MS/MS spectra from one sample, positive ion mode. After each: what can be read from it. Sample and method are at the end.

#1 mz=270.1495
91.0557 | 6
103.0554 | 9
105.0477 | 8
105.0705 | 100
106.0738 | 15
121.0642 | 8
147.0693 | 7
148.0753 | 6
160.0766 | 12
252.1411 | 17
Low-mass fragments fit 105.0705 C8H9+. Ranked ion formulas (unconfirmed): C17H20NO2+ (31% of fragment height). If right, neutral C17H19NO2, [M+H]+. RT = 4.3 min

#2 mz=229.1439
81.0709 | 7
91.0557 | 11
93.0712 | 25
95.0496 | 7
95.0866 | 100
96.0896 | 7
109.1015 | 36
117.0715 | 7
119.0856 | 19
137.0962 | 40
Tentative composition C12H21O4+. This spectrum alone may not be enough to confirm it. RT = 5.6 min

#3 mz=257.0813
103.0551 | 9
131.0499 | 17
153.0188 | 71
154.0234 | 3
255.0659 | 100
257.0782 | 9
[M+H]+ of C15H12O4; best candidate, uncertain: Pinocembrin, O=C1CC(c2ccccc2)Oc2cc(O)cc(O)c21. RT = 5.8 min

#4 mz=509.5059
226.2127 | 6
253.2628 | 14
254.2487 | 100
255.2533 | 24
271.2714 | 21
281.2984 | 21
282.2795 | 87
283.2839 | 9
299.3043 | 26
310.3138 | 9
Ranked ion formulas (unconfirmed): C32H65N2O2+ (37% of fragment height). RT = 11.2 min

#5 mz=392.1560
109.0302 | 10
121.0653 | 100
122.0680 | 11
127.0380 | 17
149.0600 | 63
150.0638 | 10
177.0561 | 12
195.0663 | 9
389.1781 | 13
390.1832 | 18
Low-mass fragments fit 121.0653 C8H9O+. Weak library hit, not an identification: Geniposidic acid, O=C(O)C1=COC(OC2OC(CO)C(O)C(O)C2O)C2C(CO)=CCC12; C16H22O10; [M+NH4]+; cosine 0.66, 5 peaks. RT = 0.8 min

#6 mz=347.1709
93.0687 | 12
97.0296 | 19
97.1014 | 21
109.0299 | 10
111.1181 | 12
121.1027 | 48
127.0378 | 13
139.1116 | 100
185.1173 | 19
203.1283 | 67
Mass differences fit C6H10O5 to 185.1173. Low-mass fragments fit 97.1014 C7H13+. RT = 4.1 min

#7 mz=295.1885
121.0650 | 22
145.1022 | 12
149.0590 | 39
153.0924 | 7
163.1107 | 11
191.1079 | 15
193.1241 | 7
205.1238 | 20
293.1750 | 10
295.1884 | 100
Unknown. RT = 4.2 min

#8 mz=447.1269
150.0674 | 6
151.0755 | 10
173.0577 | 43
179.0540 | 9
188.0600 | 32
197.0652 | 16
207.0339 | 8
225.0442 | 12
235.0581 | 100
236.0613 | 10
Tentative composition C20H24NaO10+. RT = 0.9 min

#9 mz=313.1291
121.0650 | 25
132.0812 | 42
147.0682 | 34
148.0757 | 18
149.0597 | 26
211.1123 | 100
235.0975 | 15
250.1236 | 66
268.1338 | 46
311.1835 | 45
Tentative composition C15H21O7+. This spectrum alone may not be enough to confirm it. Some main peaks are unassigned, so the spectrum may be mixed. RT = 4.0 min

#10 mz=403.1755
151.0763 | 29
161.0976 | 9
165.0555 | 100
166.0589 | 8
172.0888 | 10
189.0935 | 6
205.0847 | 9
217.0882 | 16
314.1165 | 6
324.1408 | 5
Tentatively Magnone a, COc1ccc(C(=O)C2COC(c3ccc(OC)c(OC)c3)C2CO)cc1OC or a related isomer (C22H26O7, [M+H]+). Likely class: Furanoid lignans. RT = 5.0 min.
Candidates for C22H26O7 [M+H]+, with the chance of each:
  Magnone a, COc1ccc(C(=O)C2COC(c3ccc(OC)c(OC)c3)C2CO)cc1OC: 0.33
  other: 0.67

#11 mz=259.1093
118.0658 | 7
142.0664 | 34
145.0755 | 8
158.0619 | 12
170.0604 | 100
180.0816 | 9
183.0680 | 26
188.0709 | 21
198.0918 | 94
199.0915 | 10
C14H15N2O3+; most likely C14H14N2O3 as [M+H]+. No structure assigned. RT = 1.9 min

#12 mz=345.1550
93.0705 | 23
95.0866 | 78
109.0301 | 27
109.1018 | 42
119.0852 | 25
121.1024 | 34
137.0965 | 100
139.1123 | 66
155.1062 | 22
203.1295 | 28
C16H25O8+; most likely C16H24O8 as [M+H]+. No structure assigned. RT = 3.9 min

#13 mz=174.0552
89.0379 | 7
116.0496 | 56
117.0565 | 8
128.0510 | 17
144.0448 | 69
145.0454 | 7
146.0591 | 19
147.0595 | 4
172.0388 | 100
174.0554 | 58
Mass differences fit CH2O to 144.0448. Tentative composition C10H8NO2+. This spectrum alone may not be enough to confirm it. RT = 2.1 min

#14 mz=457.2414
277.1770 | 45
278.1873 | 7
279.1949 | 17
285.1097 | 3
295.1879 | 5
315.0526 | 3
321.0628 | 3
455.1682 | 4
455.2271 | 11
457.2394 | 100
Mass differences fit C6H10O5 to 295.1879, C6H12O6 to 277.1770. C21H38NaO9+; most likely C21H38O9 as [M+Na]+. No structure assigned. RT = 4.0 min

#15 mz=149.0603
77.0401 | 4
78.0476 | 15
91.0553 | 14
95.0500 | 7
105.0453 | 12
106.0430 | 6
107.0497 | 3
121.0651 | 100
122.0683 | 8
Mass differences fit CO to 121.0651. Tentative composition C9H9O2+. RT = 0.8 min

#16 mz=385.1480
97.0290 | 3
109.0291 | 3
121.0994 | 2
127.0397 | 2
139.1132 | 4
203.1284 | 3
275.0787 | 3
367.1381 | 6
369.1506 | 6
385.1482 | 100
Mass differences fit H2O to 367.1381. Tentative composition C16H26NaO9+. RT = 3.9 min

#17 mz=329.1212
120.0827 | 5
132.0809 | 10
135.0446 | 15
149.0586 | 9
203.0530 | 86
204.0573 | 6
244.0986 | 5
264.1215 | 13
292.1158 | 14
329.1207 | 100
Mass differences fit C6H12O6 to 149.0586. Low-mass fragments fit 132.0809 C9H10N+. RT = 0.7 min

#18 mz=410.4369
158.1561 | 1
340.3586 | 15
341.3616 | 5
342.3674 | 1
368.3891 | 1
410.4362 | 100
C27H56NO+; most likely C27H55NO as [M+H]+. No structure assigned. RT = 11.2 min.
Candidates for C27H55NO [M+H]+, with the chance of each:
  N-[(2R)-2-methylbutyl]docosanamide, CCCCCCCCCCCCCCCCCCCCCC(=O)NCC(C)CC: 0.14
  N-pentyldocosanamide, CCCCCCCCCCCCCCCCCCCCCC(=O)NCCCCC: 0.08
  CCCCCCCCCCCCCCCCCCCCCC(=O)NCCC(C)C (in silico): 0.04
  other: 0.74

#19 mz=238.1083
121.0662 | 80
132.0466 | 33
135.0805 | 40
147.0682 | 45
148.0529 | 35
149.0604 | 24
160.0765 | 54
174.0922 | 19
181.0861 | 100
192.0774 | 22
Mass differences fit CH2O2 + H2O to 174.0922. C12H16NO4+; most likely C12H15NO4 as [M+H]+. No structure assigned. RT = 1.1 min

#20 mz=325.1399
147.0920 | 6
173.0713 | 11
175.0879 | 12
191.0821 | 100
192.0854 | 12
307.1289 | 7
Likely Quinoxalinedione + 2Methyl +, Cc1cc2[nH]c(=O)c(=O)n(CC(O)C(O)C(O)CO)c2cc1C (C15H20N2O6, [M+H]+). Likely class: Diazanaphthalenes. RT = 3.2 min.
Candidates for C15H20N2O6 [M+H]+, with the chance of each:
  Quinoxalinedione + 2Methyl +, Cc1cc2[nH]c(=O)c(=O)n(CC(O)C(O)C(O)CO)c2cc1C: 0.79
  Cc1cc2[nH]c(=O)c(=O)[nH]c2c(CC(O)C(O)C(O)CO)c1C: 0.05
  other: 0.16

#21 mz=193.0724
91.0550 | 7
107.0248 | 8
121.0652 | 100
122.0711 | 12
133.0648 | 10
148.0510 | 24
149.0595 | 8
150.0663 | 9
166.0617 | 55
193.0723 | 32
Mass differences fit HCN to 166.0617, CH3NO to 148.0510. Composition C8H9N4O2+; not identified further. RT = 0.9 min

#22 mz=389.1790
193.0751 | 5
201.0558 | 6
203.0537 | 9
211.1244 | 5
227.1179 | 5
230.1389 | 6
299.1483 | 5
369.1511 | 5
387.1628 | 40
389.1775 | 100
Tentative composition C16H30NaO9+. RT = 1.0 min

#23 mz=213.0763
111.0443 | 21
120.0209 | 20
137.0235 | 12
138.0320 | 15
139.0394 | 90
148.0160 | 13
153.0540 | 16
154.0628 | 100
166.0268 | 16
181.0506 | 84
Mass differences fit CH4O to 181.0506, C2H4O2 to 153.0540. Tentatively Methyl syringate, COC(=O)c1cc(OC)c(O)c(OC)c1 or a related isomer (C10H12O5, [M+H]+). RT = 4.1 min.
Candidates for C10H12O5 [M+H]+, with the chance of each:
  Methyl syringate, COC(=O)c1cc(OC)c(O)c(OC)c1: 0.42
  COC(=O)c1cc(O)c(OC)c(OC)c1: 0.19
  other: 0.39

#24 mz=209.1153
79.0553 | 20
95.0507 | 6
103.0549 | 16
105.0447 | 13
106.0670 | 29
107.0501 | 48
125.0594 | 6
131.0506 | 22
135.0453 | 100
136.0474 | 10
Not annotated. RT = 2.9 min

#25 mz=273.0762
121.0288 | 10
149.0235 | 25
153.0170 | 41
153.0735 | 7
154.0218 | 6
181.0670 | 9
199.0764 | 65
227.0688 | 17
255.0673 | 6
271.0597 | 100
Mass differences fit C2H2O3 to 199.0764. C15H13O5+; most likely C15H12O5 as [M+H]+. No structure assigned. RT = 4.9 min

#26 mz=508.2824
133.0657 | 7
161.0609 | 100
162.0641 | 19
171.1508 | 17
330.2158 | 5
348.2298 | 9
Tentative composition C29H38N3O5+. RT = 5.5 min

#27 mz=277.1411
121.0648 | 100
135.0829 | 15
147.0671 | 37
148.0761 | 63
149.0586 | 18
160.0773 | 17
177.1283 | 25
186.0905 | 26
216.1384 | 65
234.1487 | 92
Low-mass fragments fit 147.0671 C7H7N4+, 121.0648 C8H9O+. RT = 3.6 min

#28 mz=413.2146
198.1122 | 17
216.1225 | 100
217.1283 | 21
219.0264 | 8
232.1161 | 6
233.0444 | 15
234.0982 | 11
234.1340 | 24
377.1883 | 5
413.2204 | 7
Unknown. RT = 0.2 min

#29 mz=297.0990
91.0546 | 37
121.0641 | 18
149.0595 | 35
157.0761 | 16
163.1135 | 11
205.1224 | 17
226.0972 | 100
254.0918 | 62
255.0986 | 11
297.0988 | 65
Low-mass fragments fit 157.0761 C10H9N2+, 91.0546 C7H7+. Often a marker: 91.0546 (benzyl or tropylium); isomers are possible. RT = 3.7 min

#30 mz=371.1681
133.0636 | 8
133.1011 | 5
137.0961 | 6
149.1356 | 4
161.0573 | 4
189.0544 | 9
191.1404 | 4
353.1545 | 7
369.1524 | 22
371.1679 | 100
Tentative composition C16H28NaO8+. RT = 4.0 min

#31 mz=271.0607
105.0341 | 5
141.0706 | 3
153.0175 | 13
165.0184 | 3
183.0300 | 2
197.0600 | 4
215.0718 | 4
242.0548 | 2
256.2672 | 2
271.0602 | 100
Mass differences fit C2H2O3 to 197.0600. Tentative composition C15H11O5+. This spectrum alone may not be enough to confirm it. RT = 5.8 min

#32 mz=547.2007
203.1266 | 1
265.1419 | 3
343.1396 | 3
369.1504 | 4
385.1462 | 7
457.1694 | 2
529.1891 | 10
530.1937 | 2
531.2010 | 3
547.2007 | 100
Tentative composition C22H36NaO14+. RT = 3.5 min

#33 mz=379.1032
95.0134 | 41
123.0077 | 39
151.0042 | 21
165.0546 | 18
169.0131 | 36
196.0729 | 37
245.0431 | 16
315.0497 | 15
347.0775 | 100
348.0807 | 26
Mass differences fit CH4O to 347.0775. Low-mass fragments fit 95.0134 C5H3O2+. RT = 5.5 min

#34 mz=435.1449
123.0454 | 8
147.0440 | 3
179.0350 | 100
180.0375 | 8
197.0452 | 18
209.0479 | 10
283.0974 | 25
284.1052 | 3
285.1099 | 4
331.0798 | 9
C25H23O7+; most likely C25H22O7 as [M+H]+. No structure assigned. Likely class: Flavonoids. RT = 6.1 min.
Candidates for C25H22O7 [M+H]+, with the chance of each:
  COc1cc(O)c(C(=O)C=Cc2ccccc2)c2c1CC(O)C(c1cc(O)cc(O)c1)O2: 0.45
  other: 0.55

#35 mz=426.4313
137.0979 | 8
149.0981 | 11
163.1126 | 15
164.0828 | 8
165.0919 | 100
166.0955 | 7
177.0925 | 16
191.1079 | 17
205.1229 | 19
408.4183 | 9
Low-mass fragments fit 165.0919 C10H13O2+, 163.1126 C11H15O+. Ranked ion formulas (unconfirmed): C27H56NO2+ (48% of fragment height). If right, neutral C27H55NO2, [M+H]+. RT = 10.5 min

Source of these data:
Source given for the study: food metagenome
Instrument: maXis
Preparation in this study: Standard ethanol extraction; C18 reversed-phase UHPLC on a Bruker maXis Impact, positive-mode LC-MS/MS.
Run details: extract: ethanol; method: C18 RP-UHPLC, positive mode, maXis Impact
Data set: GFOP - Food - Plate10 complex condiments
Tags: Global FoodOmics, GFOP, food, complex, condiment, metabolome
